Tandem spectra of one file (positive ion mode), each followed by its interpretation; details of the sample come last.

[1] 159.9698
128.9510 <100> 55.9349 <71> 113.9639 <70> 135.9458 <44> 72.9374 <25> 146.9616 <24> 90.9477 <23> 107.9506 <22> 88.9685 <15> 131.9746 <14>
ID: Reads as inorganic or metal-containing ion. Confidence 0.80. Elutes at 1.6 min.

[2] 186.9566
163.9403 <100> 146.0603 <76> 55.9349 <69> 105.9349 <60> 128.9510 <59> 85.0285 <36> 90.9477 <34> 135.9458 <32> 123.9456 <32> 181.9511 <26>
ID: Reads as inorganic or metal-containing ion. Confidence 0.80. Elutes at 1.5 min.

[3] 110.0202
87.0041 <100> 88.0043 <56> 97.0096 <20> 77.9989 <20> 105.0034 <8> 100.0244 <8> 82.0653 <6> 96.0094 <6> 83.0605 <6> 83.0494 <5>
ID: Likely magnesium adduct ion: MgC2H4N3O+. Confidence 0.91. Elutes at 1.4 min.

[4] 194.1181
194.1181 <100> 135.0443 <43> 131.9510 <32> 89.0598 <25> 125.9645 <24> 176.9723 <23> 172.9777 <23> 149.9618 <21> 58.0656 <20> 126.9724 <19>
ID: Best ion formula, uncertain: C11H16NO2+. A better scan would help confirm this. Elutes at 1.9 min.

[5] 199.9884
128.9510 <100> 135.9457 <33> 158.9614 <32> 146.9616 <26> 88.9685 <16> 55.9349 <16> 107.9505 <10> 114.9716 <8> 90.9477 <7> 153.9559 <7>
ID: Reads as inorganic or metal-containing ion. Confidence 0.80. Elutes at 1.4 min.

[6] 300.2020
89.0598 <100>[C4H9O2+] 133.0863 <50>[C6H13O3+ (C6H17NO4 lost)] 283.1753 <43>[C12H27O7+ (NH3 lost)] 177.1125 <16> 236.0238 <11> 90.0631 <8> 192.0338 <7> 239.1491 <7>[C10H23O6+ (C2H7NO lost)] 118.0654 <7> 254.0336 <6>
ID: Tentatively Hexaethylene glycol, OCCOCCOCCOCCOCCOCCO (C12H26O7, [M+NH4]+). Confidence 0.69. Elutes at 1.7 min.
Structure candidates for C12H26O7 [M+NH4]+, most likely first: Hexaethylene glycol, OCCOCCOCCOCCOCCOCCO: 69%; other: 31%

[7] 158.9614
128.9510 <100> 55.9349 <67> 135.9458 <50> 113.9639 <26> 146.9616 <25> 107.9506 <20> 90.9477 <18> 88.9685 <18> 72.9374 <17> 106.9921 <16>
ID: Reads as inorganic or metal-containing ion. Confidence 0.80. Elutes at 1.8 min.

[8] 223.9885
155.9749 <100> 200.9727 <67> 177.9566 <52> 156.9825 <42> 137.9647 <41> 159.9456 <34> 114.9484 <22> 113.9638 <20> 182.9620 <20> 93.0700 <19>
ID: Reads as inorganic or metal-containing ion. Confidence 0.80. Elutes at 1.5 min.

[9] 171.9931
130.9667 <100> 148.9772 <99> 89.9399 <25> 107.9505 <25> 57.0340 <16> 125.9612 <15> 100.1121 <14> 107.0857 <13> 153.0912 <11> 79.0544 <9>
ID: Reads as inorganic or metal-containing ion. Confidence 0.80. Elutes at 1.9 min.

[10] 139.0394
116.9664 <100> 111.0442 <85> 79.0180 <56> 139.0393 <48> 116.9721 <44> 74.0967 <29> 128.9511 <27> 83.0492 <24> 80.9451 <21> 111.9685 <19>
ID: Ion formula C7H7O3+; adduct and structure open. A better scan would help confirm this. Some main peaks are unassigned, so the spectrum may be mixed. Elutes at 1.9 min.

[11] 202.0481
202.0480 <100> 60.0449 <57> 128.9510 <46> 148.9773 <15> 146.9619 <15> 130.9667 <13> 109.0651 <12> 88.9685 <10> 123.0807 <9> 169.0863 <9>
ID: Best ion formula, uncertain: C9H9NNaO3+. Another ion of the same compound would help confirm this. Elutes at 1.8 min.

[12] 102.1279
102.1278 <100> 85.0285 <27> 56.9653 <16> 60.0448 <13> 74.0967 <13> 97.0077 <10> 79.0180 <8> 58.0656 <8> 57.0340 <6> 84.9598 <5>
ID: Likely formula C6H15N ([M+H]+, ion C6H16N+). Elutes at 1.6 min.

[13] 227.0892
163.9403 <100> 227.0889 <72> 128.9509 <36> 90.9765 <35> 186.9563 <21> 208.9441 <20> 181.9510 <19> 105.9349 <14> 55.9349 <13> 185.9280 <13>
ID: Reads as inorganic or metal-containing ion. Confidence 0.80. Elutes at 1.5 min.

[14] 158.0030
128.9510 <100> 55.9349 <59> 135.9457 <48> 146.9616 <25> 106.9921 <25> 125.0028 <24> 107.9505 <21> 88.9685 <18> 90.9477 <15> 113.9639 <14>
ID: Reads as inorganic or metal-containing ion. Confidence 0.80. Elutes at 1.6 min.

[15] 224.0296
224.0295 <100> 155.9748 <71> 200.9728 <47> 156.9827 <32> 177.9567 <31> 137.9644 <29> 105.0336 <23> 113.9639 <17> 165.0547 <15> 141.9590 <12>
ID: Reads as inorganic or metal-containing ion. Confidence 0.80. Elutes at 1.8 min.

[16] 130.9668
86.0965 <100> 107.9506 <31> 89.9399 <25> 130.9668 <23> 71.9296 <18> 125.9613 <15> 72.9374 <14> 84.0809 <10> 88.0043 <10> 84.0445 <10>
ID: Likely iron adduct ion: FeC2H5NO2+. Confidence 0.97. Elutes at 1.9 min.

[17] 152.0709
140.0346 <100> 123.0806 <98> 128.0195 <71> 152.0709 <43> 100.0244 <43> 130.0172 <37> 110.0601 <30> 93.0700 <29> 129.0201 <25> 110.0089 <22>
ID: Likely formula C8H9NO2 ([M+H]+, ion C8H10NO2+). Some main peaks are unassigned, so the spectrum may be mixed. Elutes at 1.7 min.

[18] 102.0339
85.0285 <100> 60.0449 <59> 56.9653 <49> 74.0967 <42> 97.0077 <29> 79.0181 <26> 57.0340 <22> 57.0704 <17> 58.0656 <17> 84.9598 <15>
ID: No confident formula. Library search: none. Elutes at 1.7 min.

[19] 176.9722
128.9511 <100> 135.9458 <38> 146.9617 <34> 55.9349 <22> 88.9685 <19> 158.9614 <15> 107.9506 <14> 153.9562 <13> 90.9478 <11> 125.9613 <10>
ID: Reads as inorganic or metal-containing ion. Confidence 0.80. Elutes at 1.8 min.

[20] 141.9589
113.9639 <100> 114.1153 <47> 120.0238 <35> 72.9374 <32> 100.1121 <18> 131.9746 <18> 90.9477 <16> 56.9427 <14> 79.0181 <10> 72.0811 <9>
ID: Reads as inorganic or metal-containing ion. Confidence 0.80. Elutes at 1.8 min.

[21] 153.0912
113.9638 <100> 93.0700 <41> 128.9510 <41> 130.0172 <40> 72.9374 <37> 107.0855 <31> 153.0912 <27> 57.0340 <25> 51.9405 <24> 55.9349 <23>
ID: Likely formula C9H12O2 ([M+H]+, ion C9H13O2+). Some main peaks are unassigned, so the spectrum may be mixed. Elutes at 1.9 min.

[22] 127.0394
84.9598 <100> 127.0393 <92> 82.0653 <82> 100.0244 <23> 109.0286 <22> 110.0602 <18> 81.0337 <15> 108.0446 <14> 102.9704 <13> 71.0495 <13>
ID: Best ion formula, uncertain: C6H7O3+. A better scan would help confirm this. Some main peaks are unassigned, so the spectrum may be mixed. Elutes at 1.7 min.

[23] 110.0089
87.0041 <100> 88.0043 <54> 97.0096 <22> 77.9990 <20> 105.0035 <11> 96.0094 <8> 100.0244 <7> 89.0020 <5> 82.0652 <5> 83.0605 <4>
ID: Likely magnesium adduct ion: MgC3H4NO2+. A better scan would help confirm this. Confidence 0.92. Elutes at 1.7 min.

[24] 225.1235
105.0337 <100>[C7H5O+ (C4H12N2O2 lost)] 180.0659 <23>[C9H10NO3+ (C2H7N lost)] 106.0369 <10> 208.9441 <5> 113.9639 <4> 184.9694 <4> 161.9699 <4> 156.9747 <4> 185.9282 <3> 201.9735 <3>
ID: Likely formula C11H13NO3 ([M+NH4]+, ion C11H17N2O3+). Confidence 0.81. Elutes at 1.7 min.

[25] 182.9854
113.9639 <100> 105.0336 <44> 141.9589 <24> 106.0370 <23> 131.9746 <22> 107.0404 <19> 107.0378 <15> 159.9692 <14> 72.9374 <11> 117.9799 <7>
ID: Reads as inorganic or metal-containing ion. Confidence 0.80. Elutes at 1.8 min.

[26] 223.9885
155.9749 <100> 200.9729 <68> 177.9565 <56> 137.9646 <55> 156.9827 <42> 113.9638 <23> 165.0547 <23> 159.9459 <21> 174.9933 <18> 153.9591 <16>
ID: Reads as inorganic or metal-containing ion. Confidence 0.80. Elutes at 1.8 min.

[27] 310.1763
130.0502 <100>[C5H8NO3+ (C10H16N2O lost)] 265.1183 <19>[C13H17N2O4+ (C2H7N lost)] 129.0661 <14>[C5H9N2O2+ (C10H15NO2 lost)] 136.0761 <14>[C8H10NO+ (C7H14N2O3 lost)] 147.0766 <12>[C5H11N2O3+ (C10H13NO lost)] 84.0445 <11>[C4H6NO+] 248.0919 <7> 91.0542 <6>[C7H7+] 131.0535 <6> 247.1077 <4>[C13H15N2O3+ (C2H9NO lost)]
ID: Best ion formula, uncertain: C15H24N3O4+. Likely class: Carboxylic acids and derivatives. Confidence 0.89. Elutes at 1.9 min.

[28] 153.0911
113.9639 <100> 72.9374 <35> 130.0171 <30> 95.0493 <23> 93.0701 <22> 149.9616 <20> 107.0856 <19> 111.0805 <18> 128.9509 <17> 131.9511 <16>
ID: Likely formula C9H12O2 ([M+H]+, ion C9H13O2+). Some main peaks are unassigned, so the spectrum may be mixed. Elutes at 1.5 min.

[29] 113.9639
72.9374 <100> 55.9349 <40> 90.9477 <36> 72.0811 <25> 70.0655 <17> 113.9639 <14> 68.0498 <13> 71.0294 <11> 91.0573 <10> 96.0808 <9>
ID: Likely iron adduct ion: FeC2H4NO+. Confidence 0.97. Elutes at 1.4 min.

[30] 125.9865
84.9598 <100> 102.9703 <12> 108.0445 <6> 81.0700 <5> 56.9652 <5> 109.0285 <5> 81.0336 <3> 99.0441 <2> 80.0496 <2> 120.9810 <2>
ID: Likely calcium adduct ion: CaC3H4NO2+. Confidence 0.65. Elutes at 1.5 min.

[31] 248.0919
130.0503 <100>[C5H8NO3+ (C8H6O lost)] 84.0445 <43>[C4H6NO+ (C9H8O3 lost)] 91.0543 <23>[C7H7+ (C6H7NO4 lost)] 124.0873 <20> 136.0762 <18>[C8H10NO+ (C5H4O3 lost)] 102.0551 <13>[C4H8NO2+ (C9H6O2 lost)] 85.0286 <6>[C4H5O2+ (C9H9NO2 lost)] 131.0535 <5> 208.9439 <5> 137.0795 <4>
ID: Tentatively N-Phenylacetylglutamic acid, O=C(O)CCC(NC(=O)Cc1ccccc1)C(=O)O or a related isomer (C13H15NO5, [M+H-H2O]+). Confidence 0.62. Elutes at 1.9 min.
Structure candidates for C13H15NO5 [M+H-H2O]+, most likely first: N-Phenylacetylglutamic acid, O=C(O)CCC(NC(=O)Cc1ccccc1)C(=O)O: 44%; other: 56%

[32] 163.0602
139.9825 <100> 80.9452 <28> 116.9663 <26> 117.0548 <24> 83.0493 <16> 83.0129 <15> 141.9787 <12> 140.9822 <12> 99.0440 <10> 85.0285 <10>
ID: Ion formula C6H11O5+; adduct and structure open. Some main peaks are unassigned, so the spectrum may be mixed. Elutes at 1.5 min.

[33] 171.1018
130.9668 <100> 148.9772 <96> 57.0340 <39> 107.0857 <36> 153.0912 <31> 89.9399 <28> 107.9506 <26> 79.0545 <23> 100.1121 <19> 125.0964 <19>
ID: Likely formula C9H14O3 ([M+H]+, ion C9H15O3+). Some main peaks are unassigned, so the spectrum may be mixed. Elutes at 1.9 min.

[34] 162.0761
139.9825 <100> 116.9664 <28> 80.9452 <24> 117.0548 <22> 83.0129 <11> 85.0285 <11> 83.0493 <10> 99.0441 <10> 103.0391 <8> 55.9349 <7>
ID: Best ion formula, uncertain: C6H12NO4+. Another ion of the same compound would help confirm this. Some main peaks are unassigned, so the spectrum may be mixed. Elutes at 1.5 min.

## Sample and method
Species: Homo sapiens
MS platform: Q Exactive
Study design: Untargeted metabolomics of human blood plasma, serum and stool samples from a multi-site research program.
Data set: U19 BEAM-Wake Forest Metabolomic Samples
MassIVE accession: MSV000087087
